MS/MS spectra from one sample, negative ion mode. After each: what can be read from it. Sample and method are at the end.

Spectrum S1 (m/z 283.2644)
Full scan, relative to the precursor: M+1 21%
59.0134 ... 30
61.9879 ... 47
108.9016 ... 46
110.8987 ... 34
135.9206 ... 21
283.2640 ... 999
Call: Tentative composition C18H35O2-. A better scan would help confirm this. Eluted at 1378 s. CE 35.

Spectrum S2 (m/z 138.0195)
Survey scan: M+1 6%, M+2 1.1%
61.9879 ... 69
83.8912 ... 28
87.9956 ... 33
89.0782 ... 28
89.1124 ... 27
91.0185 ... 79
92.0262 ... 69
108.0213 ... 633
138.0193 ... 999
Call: The ion is C6H4NO3-. Eluted at 1378 s. CE 35.

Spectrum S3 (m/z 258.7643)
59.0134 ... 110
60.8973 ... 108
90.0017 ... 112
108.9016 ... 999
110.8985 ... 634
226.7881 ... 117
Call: Likely inorganic or metal-containing ion. Eluted at 1379 s. CE 35.

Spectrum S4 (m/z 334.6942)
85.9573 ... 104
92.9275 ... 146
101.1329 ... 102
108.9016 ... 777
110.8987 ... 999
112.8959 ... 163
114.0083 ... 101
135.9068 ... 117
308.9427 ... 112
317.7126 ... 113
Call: Likely inorganic or metal-containing ion. Eluted at 1378 s. CE 35.

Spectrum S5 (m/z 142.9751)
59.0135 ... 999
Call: Tentative composition C2H4ClO5-. Another ion of the same compound would help confirm this. The spectrum may be mixed. Eluted at 1379 s. CE 35.

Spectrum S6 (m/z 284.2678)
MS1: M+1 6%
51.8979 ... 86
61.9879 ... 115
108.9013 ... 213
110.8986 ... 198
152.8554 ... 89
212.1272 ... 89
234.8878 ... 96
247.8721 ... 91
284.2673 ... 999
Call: Tentative composition C18H35O2-. What was isolated is the M+1 isotope of that ion. Eluted at 1377 s. CE 35.

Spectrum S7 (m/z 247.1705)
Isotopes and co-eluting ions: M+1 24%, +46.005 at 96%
61.9879 ... 269
79.0955 ... 110
80.9956 ... 110
110.8986 ... 207
147.0808 ... 136 "C10H11O-"
175.0756 ... 338 "C11H11O2- (loss of C5H12)"
176.0835 ... 233 "C11H12O2-•"
247.1701 ... 999 "C16H23O2- precursor"
Call: Tentative composition C16H23O2-. Eluted at 1381 s. CE 35.

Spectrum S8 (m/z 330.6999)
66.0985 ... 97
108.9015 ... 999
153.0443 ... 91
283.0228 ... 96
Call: Likely inorganic or metal-containing ion. A better scan would help confirm this. Eluted at 1377 s. CE 35.

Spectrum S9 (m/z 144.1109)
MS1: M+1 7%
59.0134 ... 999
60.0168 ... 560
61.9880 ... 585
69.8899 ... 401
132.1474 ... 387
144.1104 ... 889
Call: The ion is C8H15O2-. What was isolated is the M+1 isotope of that ion. Eluted at 1379 s. CE 35.

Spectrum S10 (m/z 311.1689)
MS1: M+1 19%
53.0659 ... 74
57.9209 ... 66
131.0157 ... 65
183.0117 ... 519 "C8H7O3S-"
230.8237 ... 63
263.7036 ... 81
311.1685 ... 999 "C17H27O3S- precursor"
Call: Tentative composition C17H27O3S-. Eluted at 1380 s. CE 35.
Candidates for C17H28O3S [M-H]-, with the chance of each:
  C11-LAS, CCCCCCC(CCCC)c1ccc(S(=O)(=O)O)cc1, p=0.15
  4-undecan-3-ylbenzenesulfonic acid, CCCCCCCCC(CC)c1ccc(S(=O)(=O)O)cc1, p=0.04
  other, p=0.81

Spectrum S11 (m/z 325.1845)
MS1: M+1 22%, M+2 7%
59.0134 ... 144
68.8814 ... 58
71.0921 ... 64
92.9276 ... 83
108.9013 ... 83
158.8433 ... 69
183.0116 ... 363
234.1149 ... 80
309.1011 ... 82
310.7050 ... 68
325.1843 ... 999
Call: Tentative composition C18H29O3S-. A better scan would help confirm this. Eluted at 1380 s. CE 35.

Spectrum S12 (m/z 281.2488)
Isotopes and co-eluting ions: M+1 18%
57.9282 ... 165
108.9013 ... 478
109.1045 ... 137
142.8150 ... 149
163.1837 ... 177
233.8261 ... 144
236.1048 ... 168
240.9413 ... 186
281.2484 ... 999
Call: Tentative composition C18H33O2-. Some main peaks are unassigned, so the spectrum may be mixed. Eluted at 1380 s. CE 35.

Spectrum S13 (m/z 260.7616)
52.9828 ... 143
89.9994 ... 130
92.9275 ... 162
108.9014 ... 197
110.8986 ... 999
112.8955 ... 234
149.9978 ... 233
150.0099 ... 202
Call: Likely inorganic or metal-containing ion. Eluted at 1379 s. CE 35.

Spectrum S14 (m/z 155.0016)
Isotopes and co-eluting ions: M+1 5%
59.0135 ... 999 "C2H3O2- (loss of CH4O3S)"
Call: Tentative composition C3H7O5S-. This spectrum alone may not be enough to confirm it. Eluted at 1376 s. CE 35.
Candidates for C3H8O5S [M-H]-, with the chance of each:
  LLQ, O=S(=O)(O)CC(O)CO, p=0.45
  2,2-dihydroxypropane-1-sulfonic acid, CC(O)(O)CS(=O)(=O)O, p=0.03
  other, p=0.52

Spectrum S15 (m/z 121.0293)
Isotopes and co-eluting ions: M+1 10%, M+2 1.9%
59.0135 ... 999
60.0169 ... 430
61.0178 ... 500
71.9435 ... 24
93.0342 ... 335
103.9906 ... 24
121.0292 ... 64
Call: Ion C7H5O2-, likely [M-H]- of C7H6O2; structure open. Eluted at 1376 s. CE 35.

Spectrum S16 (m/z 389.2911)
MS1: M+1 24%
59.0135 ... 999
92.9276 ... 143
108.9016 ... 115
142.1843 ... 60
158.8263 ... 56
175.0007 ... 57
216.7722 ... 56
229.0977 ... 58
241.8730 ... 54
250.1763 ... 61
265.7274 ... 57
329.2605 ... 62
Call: Ranked ion formulas (unconfirmed): C21H41O6- 0.46. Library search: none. Eluted at 1379 s. CE 35.

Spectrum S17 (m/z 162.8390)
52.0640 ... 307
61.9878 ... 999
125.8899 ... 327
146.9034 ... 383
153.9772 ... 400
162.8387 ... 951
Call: Likely inorganic or metal-containing ion. Eluted at 1380 s. CE 35.

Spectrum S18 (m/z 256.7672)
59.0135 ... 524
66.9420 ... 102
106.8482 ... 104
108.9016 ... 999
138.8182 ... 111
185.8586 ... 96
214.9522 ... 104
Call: Likely inorganic or metal-containing ion. The spectrum may be mixed. Eluted at 1380 s. CE 35.

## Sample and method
Source: Vibrio cholerae
Instrument: Thermo Fusion Orbitrap
Material: bacterial cells
Strain: N16961 background
Method: hilic neg
Title: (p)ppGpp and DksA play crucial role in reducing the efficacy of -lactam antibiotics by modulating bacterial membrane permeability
